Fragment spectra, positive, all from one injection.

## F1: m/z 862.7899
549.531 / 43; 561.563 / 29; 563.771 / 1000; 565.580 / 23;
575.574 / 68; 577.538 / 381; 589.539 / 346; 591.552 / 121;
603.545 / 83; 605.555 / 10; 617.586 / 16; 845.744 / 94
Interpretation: Best ion formula, uncertain: C54H104NO6+. Much of the strong signal is not assigned to this ion. Eluted at 1686 s.

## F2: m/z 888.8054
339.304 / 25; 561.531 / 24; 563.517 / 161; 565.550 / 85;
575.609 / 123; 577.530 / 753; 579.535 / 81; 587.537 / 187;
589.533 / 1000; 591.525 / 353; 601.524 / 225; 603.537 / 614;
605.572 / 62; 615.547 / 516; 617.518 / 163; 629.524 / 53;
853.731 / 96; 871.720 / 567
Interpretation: Composition C56H106NO6+; not identified further. Eluted at 1691 s.

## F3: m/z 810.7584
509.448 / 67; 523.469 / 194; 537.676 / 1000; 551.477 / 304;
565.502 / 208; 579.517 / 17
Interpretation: Best ion formula, uncertain: C50H100NO6+. Eluted at 1687 s.

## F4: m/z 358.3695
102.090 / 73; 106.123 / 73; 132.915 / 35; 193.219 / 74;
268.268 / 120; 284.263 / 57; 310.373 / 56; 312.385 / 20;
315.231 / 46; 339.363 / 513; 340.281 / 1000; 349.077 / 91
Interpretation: Best ion formula, uncertain: C22H48NO2+. Eluted at 1687 s.

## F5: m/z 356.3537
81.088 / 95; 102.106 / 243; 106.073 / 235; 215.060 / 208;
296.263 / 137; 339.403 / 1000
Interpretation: Best ion formula, uncertain: C22H46NO2+. Much of the strong signal is not assigned to this ion. Eluted at 1671 s.

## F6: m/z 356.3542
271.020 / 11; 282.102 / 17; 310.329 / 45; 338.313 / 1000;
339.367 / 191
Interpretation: Composition C22H46NO2+; not identified further. Much of the strong signal is not assigned to this ion. Eluted at 1680 s.

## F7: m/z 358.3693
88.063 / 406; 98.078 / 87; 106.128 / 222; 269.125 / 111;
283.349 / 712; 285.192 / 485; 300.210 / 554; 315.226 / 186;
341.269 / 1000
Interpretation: Best ion formula, uncertain: C22H48NO2+. Eluted at 1676 s.

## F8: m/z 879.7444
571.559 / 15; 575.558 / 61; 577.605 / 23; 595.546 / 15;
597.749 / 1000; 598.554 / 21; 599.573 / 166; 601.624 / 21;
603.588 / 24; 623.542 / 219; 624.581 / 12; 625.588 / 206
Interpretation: Composition C55H100NaO6+; not identified further. A better scan would help confirm this. Eluted at 1673 s.

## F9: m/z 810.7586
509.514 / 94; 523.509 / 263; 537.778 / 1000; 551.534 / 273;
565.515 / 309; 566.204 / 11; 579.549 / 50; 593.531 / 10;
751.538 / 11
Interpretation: Best ion formula, uncertain: C50H100NO6+. Much of the strong signal is not assigned to this ion. Eluted at 1679 s.

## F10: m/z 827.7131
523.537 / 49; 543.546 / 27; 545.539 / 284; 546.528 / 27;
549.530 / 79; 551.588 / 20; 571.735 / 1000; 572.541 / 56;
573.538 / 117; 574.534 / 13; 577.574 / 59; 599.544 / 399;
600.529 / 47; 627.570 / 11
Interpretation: Composition C51H96NaO6+; not identified further. A better scan would help confirm this. Much of the strong signal is not assigned to this ion. Eluted at 1670 s.

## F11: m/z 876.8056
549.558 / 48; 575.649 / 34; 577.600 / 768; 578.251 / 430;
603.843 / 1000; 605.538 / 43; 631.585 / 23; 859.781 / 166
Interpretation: Best ion formula, uncertain: C55H106NO6+. Much of the strong signal is not assigned to this ion. Eluted at 1692 s.

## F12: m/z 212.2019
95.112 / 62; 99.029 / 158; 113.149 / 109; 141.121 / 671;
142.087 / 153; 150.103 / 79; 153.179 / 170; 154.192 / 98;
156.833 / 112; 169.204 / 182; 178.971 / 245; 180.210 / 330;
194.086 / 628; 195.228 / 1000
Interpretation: Best ion formula, uncertain: C13H26NO+. Much of the strong signal is not assigned to this ion. Eluted at 1675 s.

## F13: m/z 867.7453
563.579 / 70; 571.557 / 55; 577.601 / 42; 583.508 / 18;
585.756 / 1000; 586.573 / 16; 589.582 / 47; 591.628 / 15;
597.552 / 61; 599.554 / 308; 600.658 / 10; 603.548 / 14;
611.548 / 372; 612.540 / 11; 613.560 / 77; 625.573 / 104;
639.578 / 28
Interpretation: Composition C54H100NaO6+; not identified further. A better scan would help confirm this. Eluted at 1683 s.

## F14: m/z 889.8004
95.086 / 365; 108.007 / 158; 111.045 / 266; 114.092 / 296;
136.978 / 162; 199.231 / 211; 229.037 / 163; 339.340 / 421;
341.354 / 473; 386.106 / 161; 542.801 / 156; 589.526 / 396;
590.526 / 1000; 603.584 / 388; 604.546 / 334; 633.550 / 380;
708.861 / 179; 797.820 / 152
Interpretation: Best ion formula, uncertain: C55H105N2O6+. This ion alone may not settle the call. Eluted at 1676 s.
Peak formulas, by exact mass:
633.550 C40H73O5+
604.546 C39H72O4+•
341.354 C21H45N2O+
339.340 C21H43N2O+
114.092 C6H12NO+
111.045 C6H7O2+
95.086 C7H11+

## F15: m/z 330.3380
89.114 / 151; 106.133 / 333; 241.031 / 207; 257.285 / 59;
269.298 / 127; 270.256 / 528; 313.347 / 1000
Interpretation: Best ion formula, uncertain: C20H44NO2+. Much of the strong signal is not assigned to this ion. Eluted at 1673 s.

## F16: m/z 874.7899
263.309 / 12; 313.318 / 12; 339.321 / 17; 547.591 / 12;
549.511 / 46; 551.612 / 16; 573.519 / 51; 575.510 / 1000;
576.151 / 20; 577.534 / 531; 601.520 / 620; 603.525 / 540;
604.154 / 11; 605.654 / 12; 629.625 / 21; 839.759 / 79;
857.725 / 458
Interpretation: Composition C55H104NO6+; not identified further. Eluted at 1675 s.

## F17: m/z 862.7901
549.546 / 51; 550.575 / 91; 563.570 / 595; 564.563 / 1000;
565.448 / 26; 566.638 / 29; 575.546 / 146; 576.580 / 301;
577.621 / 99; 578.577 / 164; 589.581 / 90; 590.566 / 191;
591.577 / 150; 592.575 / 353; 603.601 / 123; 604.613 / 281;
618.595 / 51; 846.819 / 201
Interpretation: Best ion formula, uncertain: C54H104NO6+. A better scan would help confirm this. Much of the strong signal is not assigned to this ion. Eluted at 1678 s.

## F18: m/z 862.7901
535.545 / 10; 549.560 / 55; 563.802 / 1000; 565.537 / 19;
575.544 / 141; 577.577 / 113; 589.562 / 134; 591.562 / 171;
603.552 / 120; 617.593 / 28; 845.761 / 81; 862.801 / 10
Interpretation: Composition C54H104NO6+; not identified further. A better scan would help confirm this. Much of the strong signal is not assigned to this ion. Eluted at 1679 s.

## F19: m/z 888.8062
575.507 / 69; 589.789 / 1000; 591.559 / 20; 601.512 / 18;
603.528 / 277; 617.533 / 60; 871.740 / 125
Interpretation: Best ion formula, uncertain: C56H106NO6+. Much of the strong signal is not assigned to this ion. Eluted at 1681 s.

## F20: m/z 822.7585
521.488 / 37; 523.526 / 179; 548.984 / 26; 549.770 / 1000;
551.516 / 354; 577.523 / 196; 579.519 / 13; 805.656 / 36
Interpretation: Composition C51H100NO6+; not identified further. Much of the strong signal is not assigned to this ion. Eluted at 1675 s.

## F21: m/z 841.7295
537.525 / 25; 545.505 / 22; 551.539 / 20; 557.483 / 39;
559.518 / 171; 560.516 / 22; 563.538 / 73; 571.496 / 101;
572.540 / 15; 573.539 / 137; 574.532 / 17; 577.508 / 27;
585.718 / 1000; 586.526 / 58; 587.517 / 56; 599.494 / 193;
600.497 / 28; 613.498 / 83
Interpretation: Composition C52H98NaO6+; not identified further. A better scan would help confirm this. Eluted at 1685 s.

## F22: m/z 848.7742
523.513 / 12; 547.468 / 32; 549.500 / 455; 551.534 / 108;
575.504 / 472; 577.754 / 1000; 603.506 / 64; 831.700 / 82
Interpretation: Composition C53H102NO6+; not identified further. Eluted at 1675 s.

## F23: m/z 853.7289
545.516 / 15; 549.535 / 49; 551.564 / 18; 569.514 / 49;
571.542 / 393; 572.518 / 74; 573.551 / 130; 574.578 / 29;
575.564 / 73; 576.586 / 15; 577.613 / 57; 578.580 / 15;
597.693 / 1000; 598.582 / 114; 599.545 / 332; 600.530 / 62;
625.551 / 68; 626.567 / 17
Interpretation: Composition C53H98NaO6+; not identified further. A better scan would help confirm this. Eluted at 1677 s.

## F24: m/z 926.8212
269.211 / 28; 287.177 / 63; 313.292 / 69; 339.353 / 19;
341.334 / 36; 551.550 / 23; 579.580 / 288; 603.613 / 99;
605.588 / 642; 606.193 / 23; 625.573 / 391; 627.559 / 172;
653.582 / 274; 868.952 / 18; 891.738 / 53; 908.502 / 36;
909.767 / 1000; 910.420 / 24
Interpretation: Composition C59H108NO6+; not identified further. Eluted at 1691 s.

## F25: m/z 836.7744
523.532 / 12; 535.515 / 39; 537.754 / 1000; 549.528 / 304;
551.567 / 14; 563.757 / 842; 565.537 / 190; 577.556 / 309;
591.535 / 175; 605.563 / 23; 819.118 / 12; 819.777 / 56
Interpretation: Best ion formula, uncertain: C52H102NO6+. Much of the strong signal is not assigned to this ion. Eluted at 1678 s.

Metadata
Organism: Homo sapiens
Mass spectrometer: LTQ Orbitrap Velos
Time: 48 h
Treatment: viral protein NSP11 plasmid
Strain: HEK293T
Material: cells
Data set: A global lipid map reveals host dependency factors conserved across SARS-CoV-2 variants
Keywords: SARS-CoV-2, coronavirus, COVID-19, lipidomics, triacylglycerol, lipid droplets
